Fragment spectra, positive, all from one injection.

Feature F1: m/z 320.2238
strong (>30%): 320.2238 [C16H34NO3S+ (precursor)]
medium (5-30%): 95.0856 [C7H11+] 124.0059 [C2H6NO3S+] 238.2520 [C16H32N+]
weak (<5%): 55.0548 [C4H7+] 57.0703 [C4H9+] 67.0222 67.0545 [C5H7+] 69.0702 [C5H9+] 70.0654 [C4H8N+] 71.0858 [C5H11+] 81.0701 [C6H9+] 83.0857 [C6H11+] 97.1013 [C7H13+] 109.1013 [C8H13+] 123.1164 [C9H15+] 224.2341
Annotation?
Ion formula probably C16H34NO3S+. RT = 1025 s

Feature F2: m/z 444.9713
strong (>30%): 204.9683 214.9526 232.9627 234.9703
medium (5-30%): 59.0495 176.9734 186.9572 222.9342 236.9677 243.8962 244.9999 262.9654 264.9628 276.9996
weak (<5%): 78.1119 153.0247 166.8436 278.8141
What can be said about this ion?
Reads as inorganic or metal-containing ion. RT = 1026 s

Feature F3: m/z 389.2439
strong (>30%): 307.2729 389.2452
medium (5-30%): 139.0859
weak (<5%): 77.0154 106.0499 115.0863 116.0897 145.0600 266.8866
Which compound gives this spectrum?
Tentative formulas, best first: C19H37N2O4S+, score 0.41. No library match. RT = 1026 s

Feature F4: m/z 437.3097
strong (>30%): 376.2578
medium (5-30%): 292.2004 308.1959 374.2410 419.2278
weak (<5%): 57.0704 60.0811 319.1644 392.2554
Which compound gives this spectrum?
Tentative formulas, best first: C23H41N4O4+, score 0.30. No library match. RT = 1033 s

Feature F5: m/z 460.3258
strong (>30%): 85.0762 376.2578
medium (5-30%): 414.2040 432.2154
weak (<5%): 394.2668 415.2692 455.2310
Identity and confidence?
By mass alone: 85.0762 C4H9N2+. Tentative formulas, best first: C25H42N5O3+, score 0.28. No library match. RT = 1033 s

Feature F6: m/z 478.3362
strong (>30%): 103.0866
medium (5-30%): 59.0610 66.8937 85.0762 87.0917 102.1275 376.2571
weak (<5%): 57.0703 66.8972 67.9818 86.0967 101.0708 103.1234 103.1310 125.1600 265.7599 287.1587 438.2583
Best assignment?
By mass alone: 103.0866 C4H11N2O+, 102.1275 C6H16N+, 87.0917 C4H11N2+, 85.0762 C4H9N2+, 59.0610 C2H7N2+. Tentative formulas, best first: C25H44N5O4+, score 0.41. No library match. RT = 1034 s

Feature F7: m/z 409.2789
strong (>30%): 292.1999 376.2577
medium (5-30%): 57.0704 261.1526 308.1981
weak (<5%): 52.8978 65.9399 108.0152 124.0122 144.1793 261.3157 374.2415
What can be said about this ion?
Ion formula probably C21H37N4O4+. Another ion of the same compound would help confirm this. RT = 1034 s

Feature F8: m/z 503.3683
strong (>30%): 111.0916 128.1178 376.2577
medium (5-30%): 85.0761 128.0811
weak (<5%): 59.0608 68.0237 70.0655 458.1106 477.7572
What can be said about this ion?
By mass alone: 128.1178 C6H14N3+, 128.0811 C5H10N3O+, 111.0916 C6H11N2+, 85.0761 C4H9N2+. Formula: undetermined. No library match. RT = 1034 s

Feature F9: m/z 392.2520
strong (>30%): 57.0704 [C4H9+] 292.2010 [C16H26N3O2+] 308.1949 374.2428 [C21H32N3O3+]
medium (5-30%): 149.0228 [C8H5O3+] 207.1121 [C11H15N2O2+] 224.1378 293.2035 392.2503 [C21H34N3O4+ (precursor)]
weak (<5%): 67.9126 88.0027 141.0677 150.0260 166.2139 181.9394 205.2094 290.1849 292.1711
What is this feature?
C21H34N3O4+; most likely C21H33N3O4 as [M+H]+. No structure assigned. RT = 1035 s.
Candidates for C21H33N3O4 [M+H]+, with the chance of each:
  CC(C)(C)C(=O)Nc1cc(NC(=O)C(C)(C)C)c(O)c(NC(=O)C(C)(C)C)c1 (in silico) (0.19)
  something else (0.81)

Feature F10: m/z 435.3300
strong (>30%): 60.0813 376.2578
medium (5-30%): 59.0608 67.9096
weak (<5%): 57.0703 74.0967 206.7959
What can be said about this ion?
Mass differences fit C3H9N to 376.2578. Tentative formulas, best first: C24H43N4O3+, score 0.58. Top candidate: [M+H]+ of C24H42N4O3. Assuming C24H43N4O3+: main product ions: 376.2578 C21H34N3O3+, 60.0813 C3H10N+, 59.0608 C2H7N2+, 57.0703 C4H9+. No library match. RT = 1036 s

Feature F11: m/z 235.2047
strong (>30%): 193.1215 217.1941 [C16H25+] 235.2040 [C16H27O+ (precursor)]
medium (5-30%): 57.0703 [C4H9+] 66.9443 66.9480 81.0701 [C6H9+] 95.0858 [C7H11+] 101.0599 133.1000 161.1313 [C12H17+] 175.1479 [C13H19+] 177.1636 [C13H21+] 179.1057 189.1633 [C14H21+] 211.9411 224.0990 229.7669
Annotation?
Ion formula probably C16H27O+. RT = 1040 s.
Candidates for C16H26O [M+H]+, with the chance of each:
  CC(C)C1OC2CCCCC2C2=CCCCC21 (0.16)
  CCCC1OC2CCCCC2C2=CCCCC21 (0.09)
  2-butyl-4-prop-2-enyl-1-oxaspiro[4.5]dec-3-ene, C=CCC1=CC(CCCC)OC12CCCCC2 (0.06)
  C=C1CC2(C)OC3(CC2C(C)C)C(C)CCC13 (0.06)
  something else (0.63)

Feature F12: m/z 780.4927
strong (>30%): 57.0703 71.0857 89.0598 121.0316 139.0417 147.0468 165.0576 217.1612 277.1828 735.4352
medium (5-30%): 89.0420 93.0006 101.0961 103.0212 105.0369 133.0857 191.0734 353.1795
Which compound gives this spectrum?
By mass alone: 133.0857 C6H13O3+, 101.0961 C6H13O+, 89.0598 C4H9O2+, 71.0857 C5H11+, 57.0703 C4H9+. Commonly read as 89.0598 (polyethylene glycol unit), though other structures fit. Formula: undetermined. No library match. RT = 1045 s

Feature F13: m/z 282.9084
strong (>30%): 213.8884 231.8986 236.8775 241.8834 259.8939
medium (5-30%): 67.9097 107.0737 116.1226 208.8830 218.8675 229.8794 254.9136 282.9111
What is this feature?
Reads as inorganic or metal-containing ion. RT = 1051 s

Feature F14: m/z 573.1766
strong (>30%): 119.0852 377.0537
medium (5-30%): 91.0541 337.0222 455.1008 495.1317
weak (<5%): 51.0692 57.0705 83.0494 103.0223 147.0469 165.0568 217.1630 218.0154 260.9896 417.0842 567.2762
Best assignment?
Mass differences fit C6H6 to 495.1317. By mass alone: 119.0852 C9H11+, 91.0541 C7H7+. Formula: undetermined. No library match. RT = 1052 s

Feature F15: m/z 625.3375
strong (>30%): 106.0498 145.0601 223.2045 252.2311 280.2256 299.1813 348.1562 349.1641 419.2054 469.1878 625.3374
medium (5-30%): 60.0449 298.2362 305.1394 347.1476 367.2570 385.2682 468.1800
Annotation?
By mass alone: 145.0601 C5H9N2O3+, 106.0498 C3H8NO3+, 60.0449 C2H6NO+. Formula: undetermined. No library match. RT = 1058 s

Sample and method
Sample origin: Polaribacter dokdonensis
Acquired on: Q Exactive Plus
Preparation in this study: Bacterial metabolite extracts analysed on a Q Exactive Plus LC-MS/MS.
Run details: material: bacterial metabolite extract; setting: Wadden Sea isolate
Data set: microbeMASST submission MPI Bremen
